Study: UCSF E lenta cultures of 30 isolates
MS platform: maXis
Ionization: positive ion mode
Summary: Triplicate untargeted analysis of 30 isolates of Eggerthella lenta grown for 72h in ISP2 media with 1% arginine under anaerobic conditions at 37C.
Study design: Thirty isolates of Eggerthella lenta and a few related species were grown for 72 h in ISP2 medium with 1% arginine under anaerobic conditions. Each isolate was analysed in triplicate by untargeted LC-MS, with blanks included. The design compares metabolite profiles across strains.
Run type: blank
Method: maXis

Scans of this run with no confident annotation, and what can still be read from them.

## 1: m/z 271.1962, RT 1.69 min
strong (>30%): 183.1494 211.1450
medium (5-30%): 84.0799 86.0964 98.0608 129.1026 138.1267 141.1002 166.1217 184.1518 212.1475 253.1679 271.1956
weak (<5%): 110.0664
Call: By mass alone: 86.0964 C5H12N+. Often a marker: 86.0964 (leucine or isoleucine immonium); isomers are possible.

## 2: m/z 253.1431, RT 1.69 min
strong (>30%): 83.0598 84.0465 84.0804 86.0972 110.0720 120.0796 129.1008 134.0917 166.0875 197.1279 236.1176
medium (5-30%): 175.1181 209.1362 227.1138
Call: Neutral losses: NH3 to 236.1176. By mass alone: 86.0972 C5H12N+, 84.0804 C5H10N+. Often a marker: 86.0972 (leucine or isoleucine immonium), 84.0804 (lysine or pipecolate immonium); isomers are possible.

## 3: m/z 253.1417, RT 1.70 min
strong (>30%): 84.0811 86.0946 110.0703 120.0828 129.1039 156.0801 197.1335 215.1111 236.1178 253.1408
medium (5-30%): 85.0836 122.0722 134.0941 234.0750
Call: By mass alone: 84.0811 C5H10N+. Often a marker: 84.0811 (lysine or pipecolate immonium); isomers are possible.

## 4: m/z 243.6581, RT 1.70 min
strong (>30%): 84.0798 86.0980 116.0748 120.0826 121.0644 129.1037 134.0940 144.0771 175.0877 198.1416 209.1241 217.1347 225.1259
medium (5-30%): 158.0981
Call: No confident match or formula.

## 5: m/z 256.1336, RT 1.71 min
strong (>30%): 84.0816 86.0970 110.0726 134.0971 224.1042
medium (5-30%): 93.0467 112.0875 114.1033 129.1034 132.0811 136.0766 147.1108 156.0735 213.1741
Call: Ranked ion formulas (unconfirmed): C16H18NO2+, score 0.85. The first would be C16H17NO2 as [M+H]+. If C16H18NO2+: main product ions: 136.0766 C8H10NO+, 134.0971 C9H12N+, 132.0811 C9H10N+, 86.0970 C5H12N+, 84.0816 C5H10N+.

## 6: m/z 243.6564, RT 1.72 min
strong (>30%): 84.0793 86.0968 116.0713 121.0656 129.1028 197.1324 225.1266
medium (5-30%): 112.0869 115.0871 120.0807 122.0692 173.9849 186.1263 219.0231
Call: No annotation.

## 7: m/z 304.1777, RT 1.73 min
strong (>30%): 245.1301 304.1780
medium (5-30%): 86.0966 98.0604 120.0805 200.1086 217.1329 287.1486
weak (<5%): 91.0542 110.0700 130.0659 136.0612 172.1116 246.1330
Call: [M+H]+ of C15H21N5O2; probably N=C(N)NCCCC1NC(=O)C(Cc2ccccc2)NC1=O or a near isomer. Likely class: Carboxylic acids and derivatives. Estimated probability 0.73.
Peak formulas, by exact mass: 86.0966 C5H12N+; 91.0542 C7H7+; 98.0604 C5H8NO+; 120.0805 C8H10N+; 130.0659 C9H8N+; 172.1116 C12H14N+; 200.1086 C13H14NO+; 245.1301 C14H17N2O2+ (CH5N3 lost); 304.1780 C15H22N5O2+ precursor
Chance of each structure for C15H21N5O2 [M+H]+: 73% N=C(N)NCCCC1NC(=O)C(Cc2ccccc2)NC1=O; 27% none of these

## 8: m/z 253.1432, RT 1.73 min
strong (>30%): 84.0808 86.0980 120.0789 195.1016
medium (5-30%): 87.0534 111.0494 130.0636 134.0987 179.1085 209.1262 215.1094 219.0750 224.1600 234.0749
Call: By mass alone: 84.0808 C5H10N+. Often a marker: 84.0808 (lysine or pipecolate immonium); isomers are possible.

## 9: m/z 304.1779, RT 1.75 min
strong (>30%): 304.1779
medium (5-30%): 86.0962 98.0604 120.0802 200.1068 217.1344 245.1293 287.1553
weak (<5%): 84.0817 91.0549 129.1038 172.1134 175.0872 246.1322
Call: [M+H]+ of C15H21N5O2; probably N=C(N)NCCCC1NC(=O)C(Cc2ccccc2)NC1=O or a near isomer. Likely class: Carboxylic acids and derivatives. Estimated probability 0.73.
Peak formulas, by exact mass: 84.0817 C5H10N+; 86.0962 C5H12N+; 91.0549 C7H7+; 98.0604 C5H8NO+; 120.0802 C8H10N+; 172.1134 C12H14N+; 175.0872 C10H11N2O+; 200.1068 C13H14NO+; 217.1344 C13H17N2O+ (C2H5N3O lost); 245.1293 C14H17N2O2+ (CH5N3 lost); 304.1779 C15H22N5O2+ precursor
Chance of each structure for C15H21N5O2 [M+H]+: 73% N=C(N)NCCCC1NC(=O)C(Cc2ccccc2)NC1=O; 27% none of these

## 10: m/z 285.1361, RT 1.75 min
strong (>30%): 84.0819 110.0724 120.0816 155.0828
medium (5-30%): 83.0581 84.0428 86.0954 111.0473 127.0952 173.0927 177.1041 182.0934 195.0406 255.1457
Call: By mass alone: 120.0816 C8H10N+, 84.0819 C5H10N+. Often a marker: 120.0816 (phenylalanine immonium), 84.0819 (lysine or pipecolate immonium); isomers are possible. Ranked ion formulas (unconfirmed): C15H17N4O2+, score 0.13.

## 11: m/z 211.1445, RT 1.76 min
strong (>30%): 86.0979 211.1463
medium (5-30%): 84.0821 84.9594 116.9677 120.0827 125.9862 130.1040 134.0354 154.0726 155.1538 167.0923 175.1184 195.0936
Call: Best ion formula, uncertain: C11H19N2O2+.

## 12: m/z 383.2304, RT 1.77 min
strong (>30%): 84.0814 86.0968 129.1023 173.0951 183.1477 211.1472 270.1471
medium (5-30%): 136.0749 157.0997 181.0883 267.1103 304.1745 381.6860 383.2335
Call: Best ion formula, uncertain: C18H31N4O5+. This scan alone may not settle the call. Estimated probability 0.74.
Peak formulas, by exact mass: 84.0814 C5H10N+; 86.0968 C5H12N+; 129.1023 C6H13N2O+; 136.0749 C6H8N4+•; 173.0951 C10H11N3+•; 181.0883 C13H11N+•; 267.1103 C11H15N4O4+; 383.2335 C18H31N4O5+ precursor

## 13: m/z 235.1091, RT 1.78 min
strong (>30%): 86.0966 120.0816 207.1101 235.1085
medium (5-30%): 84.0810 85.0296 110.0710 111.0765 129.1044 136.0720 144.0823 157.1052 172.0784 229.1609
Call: Ion C12H15N2O3+, likely [M+H]+ of C12H14N2O3; structure open.

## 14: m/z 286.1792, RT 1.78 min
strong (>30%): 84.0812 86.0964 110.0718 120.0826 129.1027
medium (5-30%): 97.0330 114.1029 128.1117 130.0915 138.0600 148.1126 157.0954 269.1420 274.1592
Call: By mass alone: 148.1126 C10H14N+, 86.0964 C5H12N+, 84.0812 C5H10N+. Often a marker: 86.0964 (leucine or isoleucine immonium), 84.0812 (lysine or pipecolate immonium); isomers are possible.

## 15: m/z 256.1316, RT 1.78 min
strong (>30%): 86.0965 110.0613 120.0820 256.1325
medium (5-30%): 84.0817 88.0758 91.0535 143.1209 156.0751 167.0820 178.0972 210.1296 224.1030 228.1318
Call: By mass alone: 120.0820 C8H10N+, 110.0613 C6H8NO+, 88.0758 C4H10NO+, 86.0965 C5H12N+, 84.0817 C5H10N+. Often a marker: 120.0820 (phenylalanine immonium), 86.0965 (leucine or isoleucine immonium), 84.0817 (lysine or pipecolate immonium); isomers are possible.
